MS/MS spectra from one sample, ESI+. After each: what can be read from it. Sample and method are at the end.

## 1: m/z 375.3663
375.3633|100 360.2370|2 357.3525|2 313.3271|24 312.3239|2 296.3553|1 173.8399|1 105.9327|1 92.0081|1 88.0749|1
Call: Ion formula C22H48NO3+; adduct and structure open. The selected precursor is its M+1 isotope peak. RT = 172 s Collision energy 27.

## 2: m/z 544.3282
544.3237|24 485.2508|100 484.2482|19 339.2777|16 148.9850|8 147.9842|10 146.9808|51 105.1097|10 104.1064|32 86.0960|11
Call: Best ion formula, uncertain: C26H50NNaO7P+. The selected precursor is its M+2 isotope peak. RT = 169 s Collision energy 27.

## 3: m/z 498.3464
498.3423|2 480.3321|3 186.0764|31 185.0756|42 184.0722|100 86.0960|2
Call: Best ion formula, uncertain: C24H51NO7P+. Class: Glycerophospholipids. The selected precursor is its M+2 isotope peak. (p = 0.89). RT = 174 s Collision energy 27.

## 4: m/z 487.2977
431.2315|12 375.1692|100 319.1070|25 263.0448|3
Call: [M+H]+ of C29H43O4P; best candidate, uncertain: CC(C)(C)c1cc2c(c(C(C)(C)C)c1)OP(=O)(O)Oc1c(cc(C(C)(C)C)cc1C(C)(C)C)C2. (p = 0.54). RT = 170 s Collision energy 27.
Chance of each structure for C29H43O4P [M+H]+: 0.54 CC(C)(C)c1cc2c(c(C(C)(C)C)c1)OP(=O)(O)Oc1c(cc(C(C)(C)C)cc1C(C)(C)C)C2; 0.04 CC(C)(C)c1ccc2c(C(C)(C)C)c1Cc1c(C(C)(C)C)ccc(c1C(C)(C)C)OP(=O)(O)O2; 0.04 COP1(=O)Oc2c(cc(C(C)(C)C)cc2C(C)(C)C)-c2cc(C(C)(C)C)cc(C(C)(C)C)c2O1; 0.04 CC(C)(C)c1cc2c(c(C(C)(C)C)c1)Cc1c(cc(C(C)(C)C)cc1C(C)(C)C)OP(=O)(O)O2; 0.34 not listed
Annotated peaks: 431.2315: C25H36O4P+ (C4H8 lost); 375.1692: C21H28O4P+; 319.1070: C17H20O4P+

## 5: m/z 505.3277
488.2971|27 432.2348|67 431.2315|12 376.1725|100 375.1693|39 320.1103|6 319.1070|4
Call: Best ion formula, uncertain: C29H47NO4P+. The selected precursor is its M+1 isotope peak. RT = 170 s Collision energy 27.

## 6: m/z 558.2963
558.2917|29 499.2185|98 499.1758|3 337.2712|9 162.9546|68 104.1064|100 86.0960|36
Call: Probably LPC 18:2, C26H50NO7P, as [M+K]+. (p = 0.80). RT = 175 s Collision energy 27.
Annotated peaks: 558.2917: precursor; 499.2185: C23H41KO7P+ (C3H9N lost); 337.2712: C21H37O3+; 162.9546: C2H5KO4P+; 104.1064: C5H14NO+; 86.0960: C5H12N+

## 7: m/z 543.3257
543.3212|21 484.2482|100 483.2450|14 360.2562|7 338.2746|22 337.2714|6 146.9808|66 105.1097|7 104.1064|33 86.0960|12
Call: Ion formula C26H50NNaO7P+; adduct and structure open. The selected precursor is its M+1 isotope peak. (p = 0.97). RT = 175 s Collision energy 27.

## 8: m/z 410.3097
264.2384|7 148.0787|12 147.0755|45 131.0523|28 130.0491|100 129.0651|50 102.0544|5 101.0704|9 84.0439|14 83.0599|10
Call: A weak lead: FA 18:2 amide of glutamine, C23H40N2O4, [M+H]+. The selected precursor is its M+1 isotope peak. (p = 0.50). RT = 174 s Collision energy 27.

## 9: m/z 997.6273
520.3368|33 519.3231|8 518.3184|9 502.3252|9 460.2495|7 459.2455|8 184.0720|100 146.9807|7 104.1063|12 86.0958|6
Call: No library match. No formula scored well. By mass alone: 104.1063 C5H14NO+, 86.0958 C5H12N+. RT = 176 s Collision energy 27.

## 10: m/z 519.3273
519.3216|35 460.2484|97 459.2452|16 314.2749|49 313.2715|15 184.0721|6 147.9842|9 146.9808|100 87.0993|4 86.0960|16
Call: A weak lead: LPC 16:0, C24H50NO7P, [M+Na]+. The selected precursor is its M+1 isotope peak. (p = 0.54). RT = 174 s Collision energy 27.

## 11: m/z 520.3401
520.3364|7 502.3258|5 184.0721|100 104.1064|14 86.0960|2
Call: C26H51NO7P+; most likely C26H50NO7P as [M+H]+. No structure assigned. (p = 0.97). RT = 171 s Collision energy 27.
Annotated peaks: 520.3364: precursor; 502.3258: C26H49NO6P+ (H2O lost); 184.0721: C5H15NO4P+; 104.1064: C5H14NO+

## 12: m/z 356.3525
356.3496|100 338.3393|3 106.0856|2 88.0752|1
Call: [M+H]+ of C22H45NO2; a weak lead is n-oleyldiethanolamine, CCCCCCCCC=CCCCCCCCCN(CCO)CCO or something close to it. (p = 0.57). RT = 174 s Collision energy 27.
Chance of each structure: 0.57 n-oleyldiethanolamine, CCCCCCCCC=CCCCCCCCCN(CCO)CCO as [M+H]+; 0.08 16-cyclohexylhexadecanoic acid, O=C(O)CCCCCCCCCCCCCCCC1CCCCC1 as [M+NH4]+; 0.35 not listed
Annotated peaks: 356.3496: precursor; 338.3393: C22H44NO+ (H2O lost); 106.0856: C4H12NO2+; 88.0752: C4H10NO+

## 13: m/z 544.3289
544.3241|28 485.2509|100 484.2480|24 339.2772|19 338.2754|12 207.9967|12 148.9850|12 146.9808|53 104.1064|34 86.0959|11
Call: Best ion formula, uncertain: C26H50NNaO7P+. The selected precursor is its M+2 isotope peak. RT = 176 s Collision energy 27.

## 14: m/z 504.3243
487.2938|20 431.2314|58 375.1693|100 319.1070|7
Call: Best ion formula, uncertain: C29H47NO4P+. (p = 0.59). RT = 170 s Collision energy 27.
Chance of each structure for C29H43O4P [M+NH4]+: 0.47 CC(C)(C)c1cc2c(c(C(C)(C)C)c1)OP(=O)(O)Oc1c(cc(C(C)(C)C)cc1C(C)(C)C)C2; 0.53 not listed
Annotated peaks: 487.2938: C29H44O4P+ (NH3 lost); 431.2314: C25H36O4P+ (C4H11N lost); 375.1693: C21H28O4P+; 319.1070: C17H20O4P+

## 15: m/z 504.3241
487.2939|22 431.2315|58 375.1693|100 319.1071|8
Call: Best ion formula, uncertain: C29H47NO4P+. (p = 0.59). RT = 177 s Collision energy 27.
Chance of each structure for C29H43O4P [M+NH4]+: 0.47 CC(C)(C)c1cc2c(c(C(C)(C)C)c1)OP(=O)(O)Oc1c(cc(C(C)(C)C)cc1C(C)(C)C)C2; 0.53 not listed
Annotated peaks: 487.2939: C29H44O4P+ (NH3 lost); 431.2315: C25H36O4P+ (C4H11N lost); 375.1693: C21H28O4P+; 319.1071: C17H20O4P+

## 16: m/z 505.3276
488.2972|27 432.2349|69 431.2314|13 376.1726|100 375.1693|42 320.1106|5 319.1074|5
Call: Best ion formula, uncertain: C29H47NO4P+. The selected precursor is its M+1 isotope peak. RT = 178 s Collision energy 27.

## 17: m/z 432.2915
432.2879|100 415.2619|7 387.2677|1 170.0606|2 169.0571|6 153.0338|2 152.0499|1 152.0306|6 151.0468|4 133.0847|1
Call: C23H40N2NaO4+; most likely C23H40N2O4 as [M+Na]+. No structure assigned. The selected precursor is its M+1 isotope peak. (p = 0.92). RT = 169 s Collision energy 27.

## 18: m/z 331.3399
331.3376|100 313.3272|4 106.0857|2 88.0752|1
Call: Ion formula C20H44NO2+; adduct and structure open. The selected precursor is its M+1 isotope peak. RT = 173 s Collision energy 27.

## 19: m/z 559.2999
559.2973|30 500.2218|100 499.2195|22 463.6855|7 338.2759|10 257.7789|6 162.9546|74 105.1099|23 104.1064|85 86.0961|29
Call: Best ion formula, uncertain: C26H50KNO7P+. The selected precursor is its M+1 isotope peak. (p = 0.78). RT = 176 s Collision energy 27.

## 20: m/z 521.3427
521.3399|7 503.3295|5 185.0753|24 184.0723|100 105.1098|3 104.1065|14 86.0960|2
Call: Probably LPC 18:2, C26H50NO7P, as [M+H]+. The selected precursor is its M+1 isotope peak. (p = 0.80). RT = 172 s Collision energy 27.

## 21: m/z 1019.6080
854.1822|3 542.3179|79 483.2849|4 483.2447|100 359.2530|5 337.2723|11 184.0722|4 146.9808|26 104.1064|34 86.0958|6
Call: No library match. No formula scored well. By mass alone: 104.1064 C5H14NO+, 86.0958 C5H12N+. RT = 169 s Collision energy 27.

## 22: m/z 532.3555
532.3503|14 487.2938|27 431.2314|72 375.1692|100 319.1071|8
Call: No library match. Ranked ion formulas (unconfirmed): C31H51NO4P+ 0.47. Precursor loses C2H7N to 487.2938. RT = 174 s Collision energy 27.

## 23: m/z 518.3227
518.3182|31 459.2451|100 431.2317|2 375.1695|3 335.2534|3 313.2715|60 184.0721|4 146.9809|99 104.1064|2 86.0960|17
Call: A weak lead: LPC 16:0, C24H50NO7P, [M+Na]+. (p = 0.64). RT = 172 s Collision energy 27.
Annotated peaks: 518.3182: precursor; 459.2451: C21H41NaO7P+ (C3H9N lost); 313.2715: C19H37O3+; 146.9809: C2H5NaO4P+; 86.0960: C5H12N+

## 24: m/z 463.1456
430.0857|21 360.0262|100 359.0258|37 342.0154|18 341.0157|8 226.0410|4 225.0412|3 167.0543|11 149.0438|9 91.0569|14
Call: Likely siloxane background ion. A better scan would help confirm this. (p = 0.93). RT = 173 s Collision energy 27.

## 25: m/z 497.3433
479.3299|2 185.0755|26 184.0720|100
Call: Ion formula C24H51NO7P+; adduct and structure open. Class: Glycerophospholipids. The selected precursor is its M+1 isotope peak. (p = 0.97). RT = 169 s Collision energy 27.

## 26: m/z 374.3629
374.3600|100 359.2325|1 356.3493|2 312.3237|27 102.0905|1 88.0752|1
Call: [M+H]+ of C22H47NO3; a weak lead is 2-[hexadecyl-[2-(2-hydroxyethoxy)ethyl]amino]ethanol, CCCCCCCCCCCCCCCCN(CCO)CCOCCO or something close to it. Class: Organonitrogen compounds. (p = 0.60). RT = 172 s Collision energy 27.
Chance of each structure for C22H47NO3 [M+H]+: 0.60 2-[hexadecyl-[2-(2-hydroxyethoxy)ethyl]amino]ethanol, CCCCCCCCCCCCCCCCN(CCO)CCOCCO; 0.03 1-[bis(2-hydroxyethyl)amino]octadecan-2-ol, CCCCCCCCCCCCCCCCC(O)CN(CCO)CCO; 0.37 not listed
Annotated peaks: 374.3600: precursor; 356.3493: C22H46NO2+ (H2O lost); 312.3237: C20H42NO+ (C2H6O2 lost); 88.0752: C4H10NO+

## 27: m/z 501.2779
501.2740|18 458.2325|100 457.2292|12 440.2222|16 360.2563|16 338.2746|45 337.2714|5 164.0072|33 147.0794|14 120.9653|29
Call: Ion formula C23H44NNaO7P+; adduct and structure open. The selected precursor is its M+1 isotope peak. RT = 169 s Collision energy 27.

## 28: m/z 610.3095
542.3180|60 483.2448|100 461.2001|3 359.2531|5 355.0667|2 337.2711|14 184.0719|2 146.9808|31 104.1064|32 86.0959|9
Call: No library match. No formula scored well. By mass alone: 104.1064 C5H14NO+, 86.0959 C5H12N+. RT = 172 s Collision energy 27.

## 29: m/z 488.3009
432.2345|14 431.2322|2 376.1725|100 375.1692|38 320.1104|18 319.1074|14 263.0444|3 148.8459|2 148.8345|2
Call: Ion formula C29H44O4P+; adduct and structure open. The selected precursor is its M+1 isotope peak. RT = 171 s Collision energy 27.

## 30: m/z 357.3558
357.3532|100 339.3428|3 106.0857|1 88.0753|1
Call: Ion formula C22H46NO2+; adduct and structure open. The selected precursor is its M+1 isotope peak. RT = 178 s Collision energy 27.

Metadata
Organism: Helicoverpa armigera
Acquired on: Thermo Fusion Tribrid Orbitrap
Material: whole larvae
Time: late response (48 h)
Method: positive mode
Medium: artificial diet
Treatment: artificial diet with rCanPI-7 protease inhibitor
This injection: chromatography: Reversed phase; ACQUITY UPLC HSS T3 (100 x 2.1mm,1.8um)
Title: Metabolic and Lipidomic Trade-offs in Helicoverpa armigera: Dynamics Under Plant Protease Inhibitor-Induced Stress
